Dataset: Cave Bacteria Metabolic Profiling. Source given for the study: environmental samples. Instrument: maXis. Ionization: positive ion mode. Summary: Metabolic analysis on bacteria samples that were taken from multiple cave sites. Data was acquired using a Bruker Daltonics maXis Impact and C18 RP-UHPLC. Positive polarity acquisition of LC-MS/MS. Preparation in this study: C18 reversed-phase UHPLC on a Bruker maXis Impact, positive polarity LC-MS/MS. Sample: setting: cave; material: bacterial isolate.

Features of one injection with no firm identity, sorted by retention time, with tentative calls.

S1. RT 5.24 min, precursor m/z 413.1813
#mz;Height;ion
167.0603;14;C11H7N2+
185.0714;40;C11H9N2O+
213.0656;31;C12H9N2O2+
236.0894;18;C12H14NO4+ loss of C9H11N3O
239.0810;12;C14H11N2O2+ loss of C7H14N2O3
242.1324;17;
254.0909;12;C14H12N3O2+ loss of C7H13NO3
270.1238;27;C15H16N3O2+ loss of C6H9NO3
280.1444;100;C17H18N3O+ loss of C4H7NO4
281.1504;30;
292.1093;13;C17H14N3O2+ loss of C4H11NO3
298.1169;12;C16H16N3O3+ loss of C5H9NO2
313.2071;13;
396.1720;12;
Interpretation: C21H25N4O5+; most likely C21H24N4O5 as [M+H]+. No structure assigned. This scan alone may not settle the call.

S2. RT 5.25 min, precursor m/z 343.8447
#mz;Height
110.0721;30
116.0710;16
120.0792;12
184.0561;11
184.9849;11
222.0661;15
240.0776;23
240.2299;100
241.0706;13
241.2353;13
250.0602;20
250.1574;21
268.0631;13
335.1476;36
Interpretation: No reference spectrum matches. No formula scored well. Low-mass fragments fit 116.0710 C5H10NO2+.

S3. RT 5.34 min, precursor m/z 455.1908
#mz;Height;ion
110.0698;10;C5H8N3+
128.0787;9;
167.0625;21;C11H7N2+
185.0681;12;C6H9N4O3+
195.0536;25;
212.0820;11;C12H10N3O+
213.0666;21;C12H9N2O2+
262.1367;13;C17H16N3+ loss of C6H11NO6
278.0920;12;C16H12N3O2+ loss of C7H15NO4
280.1429;100;C17H18N3O+ loss of C6H9NO5
281.1449;23;
282.1465;7;
296.1035;26;C16H14N3O3+ loss of C7H13NO3
297.1039;11;
Interpretation: Tentative composition C23H27N4O6+.

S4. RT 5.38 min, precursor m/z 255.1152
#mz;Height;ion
135.0937;44;
150.1164;65;
161.1083;24;C10H13N2+ loss of C2H6O2S
163.1231;100;C10H15N2+ loss of C2H4O2S
169.0743;18;C11H9N2+ loss of CH10O2S
177.1386;19;C11H17N2+ loss of CH2O2S
178.1434;45;
181.0803;48;C9H13N2S+ loss of C3H6O2
195.0936;15;C10H15N2S+ loss of C2H4O2
196.1019;33;
204.1252;15;
209.1114;14;C11H17N2S+ loss of CH2O2
211.1261;79;C11H19N2S+ loss of CO2
255.1144;37;C12H19N2O2S+ precursor
Interpretation: C12H19N2O2S+; most likely C12H18N2O2S as [M+H]+. No structure assigned.

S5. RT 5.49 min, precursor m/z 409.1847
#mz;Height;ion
125.0621;5;
129.1010;5;C6H13N2O+
167.0598;14;C11H7N2+
185.0706;21;C11H9N2O+
194.9928;6;
195.0574;13;C12H7N2O+
213.0628;12;C7H9N4O4+ loss of C15H16
241.7379;4;
248.1152;6;
249.1277;4;C18H17O+ loss of C4H8N4O3
266.1272;100;C16H16N3O+ loss of C6H9NO3
267.1293;20;
323.2244;7;
358.2087;5;
Interpretation: Tentatively CC(C)C(NC(=O)c1cc2c(cn1)[nH]c1ccccc12)C(=O)N1CCCC1C(=O)O or a related isomer (C22H24N4O4, [M+H]+). This scan alone may not settle the call.
Structure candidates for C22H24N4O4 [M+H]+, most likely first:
CC(C)C(NC(=O)c1cc2c(cn1)[nH]c1ccccc12)C(=O)N1CCCC1C(=O)O, p=0.56
other, p=0.44

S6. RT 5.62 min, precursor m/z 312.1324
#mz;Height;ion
140.0495;8;C10H6N+ loss of C7H12N2O3
167.0600;93;C11H7N2+ loss of C6H11NO3
168.0633;14;
181.0754;7;C12H9N2+ loss of C5H9NO3
185.0708;100;C11H9N2O+ loss of C6H9NO2
186.0737;16;
194.0720;8;C12H8N3+ loss of C5H10O3
195.0537;26;C12H7N2O+ loss of C5H11NO2
213.0655;25;C12H9N2O2+ loss of C5H9NO
214.0663;7;
248.1179;23;C16H14N3+ loss of CH2O2 + H2O
249.1154;8;
266.1276;79;C16H16N3O+ loss of CH2O2
267.1292;14;
Interpretation: [M+H]+ of C17H17N3O3; best candidate, uncertain: CC(C)C(NC(=O)c1cc2c(cn1)[nH]c1ccccc12)C(=O)O.
Structure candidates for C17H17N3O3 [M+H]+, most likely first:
CC(C)C(NC(=O)c1cc2c(cn1)[nH]c1ccccc12)C(=O)O, p=0.57
CC(C)C(NC(=O)c1nccc2c1[nH]c1ccccc12)C(=O)O (in silico), p=0.05
other, p=0.38

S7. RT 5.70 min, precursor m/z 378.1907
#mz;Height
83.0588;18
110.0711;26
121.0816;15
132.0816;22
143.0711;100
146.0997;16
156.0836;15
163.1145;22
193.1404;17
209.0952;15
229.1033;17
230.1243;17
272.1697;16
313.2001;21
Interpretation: Tentative composition C20H28NO6+. This scan alone may not settle the call. Some main peaks are unassigned, so the spectrum may be mixed.

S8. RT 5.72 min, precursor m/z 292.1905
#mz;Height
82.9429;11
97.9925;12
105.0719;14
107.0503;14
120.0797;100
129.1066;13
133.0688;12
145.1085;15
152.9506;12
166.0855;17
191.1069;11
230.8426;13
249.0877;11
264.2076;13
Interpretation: C17H26NO3+; most likely C17H25NO3 as [M+H]+. No structure assigned. Some main peaks are unassigned, so the spectrum may be mixed.

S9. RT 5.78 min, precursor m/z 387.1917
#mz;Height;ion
153.0072;5;
175.0161;100;
176.0198;7;
207.9586;4;
227.0459;15;C10H12O4P+ loss of C9H20O2
231.0763;8;C10H16O4P+ loss of C9H16O2
245.1339;5;
275.0667;12;C11H16O6P+ loss of C8H16
321.0478;5;
331.1277;37;C15H24O6P+ loss of C4H8
Interpretation: Tentative composition C19H32O6P+.
Structure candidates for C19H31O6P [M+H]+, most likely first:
CC(C)(C)c1ccc(OP2(=O)OCC(CO)(CO)CO2)c(C(C)(C)C)c1 (in silico), p=0.18
other, p=0.82

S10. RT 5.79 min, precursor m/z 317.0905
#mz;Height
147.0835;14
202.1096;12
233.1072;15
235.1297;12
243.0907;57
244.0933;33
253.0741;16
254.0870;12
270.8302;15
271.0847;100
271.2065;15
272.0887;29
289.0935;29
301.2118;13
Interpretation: The ion is C19H13N2O3+. This scan alone may not settle the call.

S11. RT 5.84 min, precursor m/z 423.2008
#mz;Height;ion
167.0603;13;C11H7N2+
185.0704;25;C11H9N2O+
186.0727;4;
195.0547;7;C12H7N2O+
212.0805;4;C12H10N3O+
213.0660;18;C12H9N2O2+
262.1337;5;C17H16N3+ loss of C6H11NO4
280.1432;100;C17H18N3O+ loss of C6H9NO3
281.1489;21;
308.1396;10;C18H18N3O2+ loss of C5H9NO2
331.2109;4;
Interpretation: Tentatively CC(C)CC(NC(=O)c1cc2c(cn1)[nH]c1ccccc12)C(=O)N1CCCC1C(=O)O or a related isomer (C23H26N4O4, [M+H]+). Class: Carboxylic acids and derivatives.
Structure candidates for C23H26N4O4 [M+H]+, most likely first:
CC(C)CC(NC(=O)c1cc2c(cn1)[nH]c1ccccc12)C(=O)N1CCCC1C(=O)O, p=0.65
CCC(C)C(NC(=O)c1cc2c(cn1)[nH]c1ccccc12)C(=O)N1CCCC1C(=O)O, p=0.06
other, p=0.29

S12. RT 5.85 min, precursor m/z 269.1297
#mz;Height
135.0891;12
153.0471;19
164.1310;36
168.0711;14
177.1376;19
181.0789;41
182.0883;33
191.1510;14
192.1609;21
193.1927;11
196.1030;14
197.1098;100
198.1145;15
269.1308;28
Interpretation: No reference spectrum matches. Formula candidates: C14H22O3P+ 0.24.

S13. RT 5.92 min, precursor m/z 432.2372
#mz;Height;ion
81.0583;7;
85.0341;7;
91.0554;6;C7H7+
107.0877;32;
111.0408;14;
116.0006;6;
119.0847;100;C9H11+
120.0860;21;
121.0731;7;
135.0794;78;C9H11O+
136.0823;8;
281.1357;6;C15H21O5+ loss of C9H13NO
322.8276;6;
326.3300;6;
Interpretation: Tentative composition C24H34NO6+.

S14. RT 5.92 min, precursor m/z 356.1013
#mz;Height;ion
155.0606;5;C10H7N2+
156.0637;4;
183.0528;9;
211.0491;10;C12H7N2O2+ loss of C9H7NO
255.0931;6;C18H11N2+ loss of C3H3NO3
281.0930;5;
282.1012;37;C19H12N3+ loss of C2H2O3
283.1072;11;
310.0962;100;C20H12N3O+ loss of CH2O2
311.0989;18;
328.1064;10;C20H14N3O2+ loss of CO
329.1162;6;
338.0841;7;
356.0992;6;C21H14N3O3+ precursor
Interpretation: Tentatively Pityriacitrin B, O=C(O)c1cc2c([nH]c3ccccc32)c(C(=O)c2c[nH]c3ccccc23)n1 or a related isomer (C21H13N3O3, [M+H]+).
Structure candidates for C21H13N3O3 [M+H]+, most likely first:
Pityriacitrin B, O=C(O)c1cc2c([nH]c3ccccc32)c(C(=O)c2c[nH]c3ccccc23)n1, p=0.43
O=C(O)c1cc2c([nH]c3ccccc32)c(=O)c(-c2c[nH]c3ccccc23)n1, p=0.10
other, p=0.47

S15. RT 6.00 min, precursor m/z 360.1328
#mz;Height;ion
140.0499;10;C10H6N+
167.0599;57;C11H7N2+ (piece *c1nccc2c1[nH]c1ccccc12)
168.0610;16;
169.0765;8;C11H9N2+ (piece *c1nccc2c1[nH]c1ccccc12)
185.0703;100;C11H9N2O+ loss of C10H9NO2
186.0728;8;
195.0529;14;
213.0663;36;C12H9N2O2+ loss of C9H9NO
236.1397;13;
296.1203;9;C20H14N3+ loss of CH2O2 + H2O
297.1163;7;
314.1283;65;C20H16N3O+ loss of CH2O2
315.1245;8;
360.1347;17;C21H18N3O3+ precursor
Interpretation: Likely O=C(NC(Cc1ccccc1)C(=O)O)c1nccc2c1[nH]c1ccccc12 (C21H17N3O3, [M+H]+). Class: Carboxylic acids and derivatives.
Structure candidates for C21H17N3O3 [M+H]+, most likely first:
O=C(NC(Cc1ccccc1)C(=O)O)c1nccc2c1[nH]c1ccccc12, p=0.71
O=C(NC(Cc1ccccc1)C(=O)O)c1cc2c(cn1)[nH]c1ccccc12, p=0.06
other, p=0.23

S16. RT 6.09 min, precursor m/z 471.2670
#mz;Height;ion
85.1058;5;
95.0874;15;C7H11+
99.1235;6;
109.0974;5;
111.1172;8;C8H15+
125.1311;6;C9H17+
138.1356;5;
171.9412;5;
187.1570;6;
243.2317;18;C15H31O2+
299.2578;100;C18H35O3+ loss of C3H9O6P
300.2607;27;
301.2562;10;
319.0428;5;
Interpretation: Likely the lipid LPG 15:0 (C21H43O9P, [M+H]+). This scan alone may not settle the call.

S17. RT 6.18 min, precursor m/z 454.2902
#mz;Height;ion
85.1094;10;
95.0850;9;C7H11+
98.9844;10;H4O4P+
138.0702;9;
155.0090;23;C3H8O5P+
162.1084;9;
211.1416;8;
269.0994;8;
283.1862;9;
283.2854;13;
299.2558;100;C18H35O3+ loss of C3H10NO4P
300.2628;28;
331.2076;11;
356.8333;10;
Interpretation: Tentative composition C21H45NO7P+.
Structure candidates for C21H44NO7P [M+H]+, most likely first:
CCC(C)CCCCCCCCCCC(=O)OCC(O)COP(=O)(O)OCCNC, p=0.20
other, p=0.80

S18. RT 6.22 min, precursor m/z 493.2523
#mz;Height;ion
110.0774;9;
176.9944;52;
195.0014;82;
195.9997;12;
232.0887;9;
244.2358;8;
269.0542;13;
271.1608;10;
299.2582;100;C18H35O3+ loss of C3H8NaO6P
300.2582;8;
364.9669;9;
401.2056;12;
475.2421;11;C21H41NaO8P+ loss of H2O
493.2521;53;C21H43NaO9P+ precursor
Interpretation: Likely the lipid LPG 15:0 (C21H43O9P, [M+Na]+). This scan alone may not settle the call.

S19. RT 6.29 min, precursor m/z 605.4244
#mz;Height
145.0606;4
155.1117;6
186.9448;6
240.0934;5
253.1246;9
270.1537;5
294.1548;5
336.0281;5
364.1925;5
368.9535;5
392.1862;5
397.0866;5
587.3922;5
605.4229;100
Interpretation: Tentative composition C31H58N4NaO6+. Another ion of the same compound would help confirm this.

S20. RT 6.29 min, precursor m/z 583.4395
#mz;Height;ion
86.0601;18;C4H8NO+
153.1001;42;
154.0861;42;C8H12NO2+
171.1180;24;C13H15+
172.0956;100;
173.0946;25;
189.1232;39;C8H17N2O3+
239.1320;18;C14H15N4+
256.1620;38;
257.1460;50;C7H21N4O6+
274.1779;25;
323.2045;18;
395.3188;18;
583.4415;23;C31H59N4O6+ precursor
Interpretation: C31H59N4O6+; most likely C31H58N4O6 as [M+H]+. No structure assigned. This scan alone may not settle the call.

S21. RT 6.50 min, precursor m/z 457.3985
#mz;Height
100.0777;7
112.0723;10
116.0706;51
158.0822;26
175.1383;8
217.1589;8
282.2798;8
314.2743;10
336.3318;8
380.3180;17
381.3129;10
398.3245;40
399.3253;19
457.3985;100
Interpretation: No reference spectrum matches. Formula candidates: C26H53N2O4+ 0.20. Precursor loses C3H9N to 398.3245. Low-mass fragments fit 116.0706 C5H10NO2+, 100.0777 C5H10NO+.

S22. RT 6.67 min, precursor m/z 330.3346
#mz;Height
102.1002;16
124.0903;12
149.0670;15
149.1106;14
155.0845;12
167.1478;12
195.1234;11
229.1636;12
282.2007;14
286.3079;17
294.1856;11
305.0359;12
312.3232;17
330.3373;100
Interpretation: Tentative composition C20H44NO2+. This scan alone may not settle the call. Some main peaks are unassigned, so the spectrum may be mixed.

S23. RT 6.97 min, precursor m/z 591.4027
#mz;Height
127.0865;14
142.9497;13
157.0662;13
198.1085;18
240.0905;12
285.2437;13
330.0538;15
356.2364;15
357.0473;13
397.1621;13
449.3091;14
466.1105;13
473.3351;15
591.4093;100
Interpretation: Tentative composition C29H60NaO10+. Another ion of the same compound would help confirm this. Some main peaks are unassigned, so the spectrum may be mixed.

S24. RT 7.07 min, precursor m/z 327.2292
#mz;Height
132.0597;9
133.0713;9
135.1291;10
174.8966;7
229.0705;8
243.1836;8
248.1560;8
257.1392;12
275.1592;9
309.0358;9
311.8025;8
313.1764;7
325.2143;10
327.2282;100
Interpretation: Tentative composition C22H31O2+. This scan alone may not settle the call.

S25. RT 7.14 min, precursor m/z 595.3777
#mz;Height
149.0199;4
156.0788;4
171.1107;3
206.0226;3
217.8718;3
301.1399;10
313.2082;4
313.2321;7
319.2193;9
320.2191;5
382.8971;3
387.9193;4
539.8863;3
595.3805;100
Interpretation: Tentative composition C31H56NaO9+. Another ion of the same compound would help confirm this.

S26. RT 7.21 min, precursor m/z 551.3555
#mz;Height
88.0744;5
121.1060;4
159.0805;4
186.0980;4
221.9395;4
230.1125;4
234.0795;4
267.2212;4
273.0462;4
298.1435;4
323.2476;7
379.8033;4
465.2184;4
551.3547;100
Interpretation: Tentative composition C29H52NaO8+. Another ion of the same compound would help confirm this.

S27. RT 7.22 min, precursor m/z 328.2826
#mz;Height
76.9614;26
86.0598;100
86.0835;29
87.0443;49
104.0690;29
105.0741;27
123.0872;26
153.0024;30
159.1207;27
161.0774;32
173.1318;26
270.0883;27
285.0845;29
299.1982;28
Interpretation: The ion is C19H38NO3+. This scan alone may not settle the call.

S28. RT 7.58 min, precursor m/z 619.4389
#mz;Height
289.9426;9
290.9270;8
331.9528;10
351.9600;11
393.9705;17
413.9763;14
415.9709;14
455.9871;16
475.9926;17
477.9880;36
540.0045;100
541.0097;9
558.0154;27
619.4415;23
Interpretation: Tentative composition C31H64NaO10+. Another ion of the same compound would help confirm this. Some main peaks are unassigned, so the spectrum may be mixed.

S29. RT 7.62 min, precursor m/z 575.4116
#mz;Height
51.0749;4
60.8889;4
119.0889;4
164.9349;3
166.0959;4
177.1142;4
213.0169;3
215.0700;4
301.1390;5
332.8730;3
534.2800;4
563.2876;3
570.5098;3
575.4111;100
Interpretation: Tentative composition C29H60NaO9+. Another ion of the same compound would help confirm this.
